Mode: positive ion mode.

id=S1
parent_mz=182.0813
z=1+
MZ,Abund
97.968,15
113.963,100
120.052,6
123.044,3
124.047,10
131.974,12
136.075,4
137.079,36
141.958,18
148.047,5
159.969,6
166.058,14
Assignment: Ion formula probably C9H12NO3+. Much of the strong signal is not assigned to this ion. Elutes at 121 s. CE 20.

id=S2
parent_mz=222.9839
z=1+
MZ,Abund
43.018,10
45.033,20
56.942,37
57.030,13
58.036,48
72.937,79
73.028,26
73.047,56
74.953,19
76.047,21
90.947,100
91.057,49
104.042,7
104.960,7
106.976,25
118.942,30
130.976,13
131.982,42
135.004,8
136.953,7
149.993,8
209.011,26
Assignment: Formula: undetermined. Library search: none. The spectrum may be mixed. Elutes at 131 s. CE 45.

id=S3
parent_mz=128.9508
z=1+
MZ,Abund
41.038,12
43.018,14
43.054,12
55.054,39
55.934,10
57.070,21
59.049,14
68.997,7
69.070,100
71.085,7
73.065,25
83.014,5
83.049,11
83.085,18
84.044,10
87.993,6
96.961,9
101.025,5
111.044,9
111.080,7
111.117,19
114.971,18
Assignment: Ion formula probably C2H3Cl2O2+. This spectrum alone may not be enough to confirm it. Much of the strong signal is not assigned to this ion. Elutes at 118 s. CE 20.

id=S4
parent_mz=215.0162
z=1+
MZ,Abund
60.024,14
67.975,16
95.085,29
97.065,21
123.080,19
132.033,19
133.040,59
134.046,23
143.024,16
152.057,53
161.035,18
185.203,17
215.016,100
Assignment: Formula: undetermined. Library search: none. Elutes at 110 s. CE 20.

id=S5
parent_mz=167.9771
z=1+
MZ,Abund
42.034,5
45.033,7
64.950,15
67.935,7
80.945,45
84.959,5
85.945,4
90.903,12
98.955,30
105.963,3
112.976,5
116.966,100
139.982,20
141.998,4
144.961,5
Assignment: Likely inorganic or metal-containing ion. Confidence 0.80. Elutes at 143 s. CE 35.

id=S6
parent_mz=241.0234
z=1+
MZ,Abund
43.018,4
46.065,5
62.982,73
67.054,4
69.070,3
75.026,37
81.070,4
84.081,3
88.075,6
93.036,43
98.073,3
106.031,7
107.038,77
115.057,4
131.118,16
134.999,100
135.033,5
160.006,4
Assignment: By mass alone: 88.075 C4H10NO+, 46.065 C2H8N+. Formula: undetermined. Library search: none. Elutes at 108 s. CE 35.

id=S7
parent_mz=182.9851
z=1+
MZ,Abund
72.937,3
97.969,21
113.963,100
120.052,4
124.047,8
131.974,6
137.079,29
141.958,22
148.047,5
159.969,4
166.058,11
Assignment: Likely inorganic or metal-containing ion. Confidence 0.80. The spectrum may be mixed. Elutes at 121 s. CE 20.

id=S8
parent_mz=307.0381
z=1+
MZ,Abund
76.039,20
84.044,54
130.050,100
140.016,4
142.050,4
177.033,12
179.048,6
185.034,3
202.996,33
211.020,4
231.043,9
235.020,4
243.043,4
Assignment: By mass alone: 84.044 C4H6NO+, 76.039 C2H6NO2+. Possible markers: 84.044 (glutamate or glutamine fragment). Formula candidates: C13H11N2O5S+ 0.86. The first would be C13H10N2O5S as [M+H]+. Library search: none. The spectrum may be mixed. Elutes at 132 s. CE 20.

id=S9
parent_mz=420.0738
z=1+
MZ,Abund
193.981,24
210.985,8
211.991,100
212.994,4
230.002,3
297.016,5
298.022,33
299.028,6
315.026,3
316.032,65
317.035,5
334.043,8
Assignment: Formula: undetermined. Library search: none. Elutes at 132 s. CE 20.

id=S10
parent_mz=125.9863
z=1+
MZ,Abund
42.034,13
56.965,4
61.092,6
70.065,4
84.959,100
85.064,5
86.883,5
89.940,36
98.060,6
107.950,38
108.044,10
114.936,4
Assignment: Likely inorganic or metal-containing ion. Confidence 0.80. The spectrum may be mixed. Elutes at 141 s. CE 20.

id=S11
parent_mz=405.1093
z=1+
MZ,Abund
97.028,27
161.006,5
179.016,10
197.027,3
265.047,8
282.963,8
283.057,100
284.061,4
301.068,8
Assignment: By mass alone: 97.028 C5H5O2+. Formula candidates: C17H22N2NaO6S+ 0.39. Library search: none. Elutes at 134 s. CE 20.

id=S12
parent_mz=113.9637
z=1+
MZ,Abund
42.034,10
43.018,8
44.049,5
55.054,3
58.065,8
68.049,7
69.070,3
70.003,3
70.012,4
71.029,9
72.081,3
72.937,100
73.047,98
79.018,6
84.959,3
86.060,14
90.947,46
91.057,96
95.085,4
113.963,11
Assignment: Formula: undetermined. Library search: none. Elutes at 140 s. CE 20.

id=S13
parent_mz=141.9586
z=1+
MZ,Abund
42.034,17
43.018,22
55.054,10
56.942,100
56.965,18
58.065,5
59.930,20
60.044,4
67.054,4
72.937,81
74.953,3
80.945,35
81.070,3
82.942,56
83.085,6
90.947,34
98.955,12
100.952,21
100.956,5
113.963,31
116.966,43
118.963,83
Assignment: Likely inorganic or metal-containing ion. Confidence 0.80. Elutes at 138 s. CE 35.

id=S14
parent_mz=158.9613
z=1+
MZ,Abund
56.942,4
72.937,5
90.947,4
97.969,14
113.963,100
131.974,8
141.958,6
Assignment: Likely inorganic or metal-containing ion. Confidence 0.80. Elutes at 140 s. CE 20.

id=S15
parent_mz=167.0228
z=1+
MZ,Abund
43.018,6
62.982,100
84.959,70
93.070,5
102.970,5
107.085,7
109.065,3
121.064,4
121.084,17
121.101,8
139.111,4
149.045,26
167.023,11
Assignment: By mass alone: 43.018 C2H3O+. Formula: undetermined. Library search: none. Elutes at 133 s. CE 20.

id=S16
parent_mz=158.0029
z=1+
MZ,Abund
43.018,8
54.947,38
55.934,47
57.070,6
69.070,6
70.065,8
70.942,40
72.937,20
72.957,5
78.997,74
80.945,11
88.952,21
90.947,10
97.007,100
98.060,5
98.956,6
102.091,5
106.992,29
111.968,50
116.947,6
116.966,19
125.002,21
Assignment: By mass alone: 43.018 C2H3O+. Formula: undetermined. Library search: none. Elutes at 145 s. CE 35.

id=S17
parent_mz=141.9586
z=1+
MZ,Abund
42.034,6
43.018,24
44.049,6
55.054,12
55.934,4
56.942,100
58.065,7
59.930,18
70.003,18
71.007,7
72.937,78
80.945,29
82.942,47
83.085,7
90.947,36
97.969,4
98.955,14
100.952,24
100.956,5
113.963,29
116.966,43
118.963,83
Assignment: Likely inorganic or metal-containing ion. Confidence 0.80. Elutes at 113 s. CE 35.

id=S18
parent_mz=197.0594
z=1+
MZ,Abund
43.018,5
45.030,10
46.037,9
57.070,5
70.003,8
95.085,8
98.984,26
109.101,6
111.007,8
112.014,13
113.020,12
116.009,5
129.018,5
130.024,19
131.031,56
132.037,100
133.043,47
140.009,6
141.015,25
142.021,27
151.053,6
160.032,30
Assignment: By mass alone: 43.018 C2H3O+. Formula: undetermined. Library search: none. Elutes at 111 s. CE 20.

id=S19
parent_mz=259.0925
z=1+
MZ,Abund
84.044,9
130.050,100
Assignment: The ion is C10H15N2O6+. Confidence 1.00. Elutes at 120 s. CE 20.
Annotated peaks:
  84.044: C4H6NO+ (C6H9NO5 lost)
  130.050: C5H8NO3+ (C5H7NO3 lost)

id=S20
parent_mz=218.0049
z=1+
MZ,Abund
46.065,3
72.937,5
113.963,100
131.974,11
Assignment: Likely inorganic or metal-containing ion. Confidence 0.80. Elutes at 134 s. CE 20.

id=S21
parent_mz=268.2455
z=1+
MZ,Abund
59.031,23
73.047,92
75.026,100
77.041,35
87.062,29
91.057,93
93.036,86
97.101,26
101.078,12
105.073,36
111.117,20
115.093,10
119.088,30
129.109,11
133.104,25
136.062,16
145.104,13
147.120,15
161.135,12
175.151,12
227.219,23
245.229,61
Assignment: Formula: undetermined. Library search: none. Elutes at 109 s. CE 20.

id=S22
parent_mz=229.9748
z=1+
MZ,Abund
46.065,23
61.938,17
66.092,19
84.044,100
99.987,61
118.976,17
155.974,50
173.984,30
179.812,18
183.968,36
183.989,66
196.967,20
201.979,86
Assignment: Precursor loses CO to 201.979, CH2O2 to 183.968, C2H2O3 to 155.974. Formula: undetermined. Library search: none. Elutes at 121 s. CE 20.

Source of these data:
Source: Homo sapiens
Instrument: Thermo Orbitrap Fusion Lumos Tribrid
Material: CAR-T cells
Health: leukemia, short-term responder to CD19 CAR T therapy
Treatment: rapamycin (mTOR inhibitor)
Method: reversed-phase positive mode
Sample: outcome: Short term responders
Study: Immunometabolism determinants of enhanced antileukemic activity upon rapamycin mediated mTOR inhibition in CAR-T cells of short-term responder leukemia patients receiving CD19 CAR T cell therapy
